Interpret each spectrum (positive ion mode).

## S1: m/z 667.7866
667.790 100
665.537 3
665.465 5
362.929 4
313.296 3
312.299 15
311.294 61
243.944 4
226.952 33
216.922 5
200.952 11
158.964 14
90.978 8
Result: Reads as inorganic or metal-containing ion. (p = 0.80). Retention time: 10.5 min.

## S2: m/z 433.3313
433.336 7 precursor
431.277 7
415.317 16
413.354 5
397.310 7
357.280 8 C24H37O2+ (C3H8O2 lost)
274.223 27
273.221 85 C19H29O+ (C8H16O3 lost)
256.213 26
255.212 100 C19H27+ (C8H18O4 lost)
187.148 5
175.151 5
173.135 5
163.150 5
162.134 6
161.134 22 C12H17+
159.117 18 C12H15+
147.118 11 C11H15+
145.100 7
137.132 5
135.117 6 C10H15+
133.103 5 C10H13+
123.079 6
119.084 6
107.085 8
105.070 5 C8H9+
95.087 5 C7H11+
81.070 5 C6H9+
Result: [M+H]+ of C27H44O4; a weak lead is Barbourgenin, CC1C2C(CC3C4CCC5CC(O)CCC5(C)C4CCC32C)OC12CCC(CO)CO2 or something close to it. (p = 0.50). Retention time: 7.0 min.

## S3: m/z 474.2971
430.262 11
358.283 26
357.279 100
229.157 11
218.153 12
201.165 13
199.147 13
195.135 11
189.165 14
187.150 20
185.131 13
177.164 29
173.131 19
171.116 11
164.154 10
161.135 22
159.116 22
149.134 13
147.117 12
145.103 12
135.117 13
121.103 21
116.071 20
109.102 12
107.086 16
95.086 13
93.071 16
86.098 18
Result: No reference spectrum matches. Candidate ion formulas, none certain: C22H46NNaO6P+ (79% of fragment height). Low-mass fragments fit 147.117 C11H15+, 135.117 C10H15+, 116.071 C5H10NO2+, 109.102 C8H13+, 107.086 C8H11+, 95.086 C7H11+. Retention time: 5.1 min.

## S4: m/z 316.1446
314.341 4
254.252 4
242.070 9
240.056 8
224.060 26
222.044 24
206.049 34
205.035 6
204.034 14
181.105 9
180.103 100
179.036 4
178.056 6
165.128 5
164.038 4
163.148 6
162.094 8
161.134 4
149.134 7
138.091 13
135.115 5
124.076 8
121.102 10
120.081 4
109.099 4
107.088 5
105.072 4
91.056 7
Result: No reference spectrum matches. Formula: undetermined. Low-mass fragments fit 163.148 C12H19+, 149.134 C11H17+, 121.102 C9H13+. Retention time: 5.3 min.

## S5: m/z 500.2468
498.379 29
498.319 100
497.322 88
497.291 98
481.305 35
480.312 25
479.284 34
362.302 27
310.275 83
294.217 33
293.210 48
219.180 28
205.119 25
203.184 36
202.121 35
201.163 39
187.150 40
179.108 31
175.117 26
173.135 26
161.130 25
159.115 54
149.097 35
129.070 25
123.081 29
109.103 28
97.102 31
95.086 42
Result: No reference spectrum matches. Formula: undetermined. Low-mass fragments fit 149.097 C10H13O+, 97.102 C7H13+, 95.086 C7H11+. Retention time: 5.3 min.

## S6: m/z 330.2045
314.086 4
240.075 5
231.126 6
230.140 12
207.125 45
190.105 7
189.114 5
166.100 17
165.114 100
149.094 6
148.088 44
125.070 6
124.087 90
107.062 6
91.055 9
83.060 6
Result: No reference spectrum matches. Formula: undetermined. Low-mass fragments fit 124.087 C6H10N3+, 91.055 C7H7+, 83.060 C4H7N2+. Retention time: 12.1 min.

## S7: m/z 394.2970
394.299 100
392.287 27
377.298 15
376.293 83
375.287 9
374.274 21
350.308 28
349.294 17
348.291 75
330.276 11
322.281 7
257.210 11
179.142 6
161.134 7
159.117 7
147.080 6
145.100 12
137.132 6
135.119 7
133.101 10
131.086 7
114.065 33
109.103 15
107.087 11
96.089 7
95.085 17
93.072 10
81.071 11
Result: Best ion formula, uncertain: C23H40NO4+. Retention time: 5.2 min.

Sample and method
Organism: Mus musculus
MS platform: maXis
Extract: 50% methanol
Method: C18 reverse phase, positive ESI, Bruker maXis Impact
Treatment: Salmonella infection
Sex: female
Material: feces
Time: day 10
Health: healthy
Study: SEED - Mouse Fecal Samples
Keywords: mouse, fecal, CMI, SEED
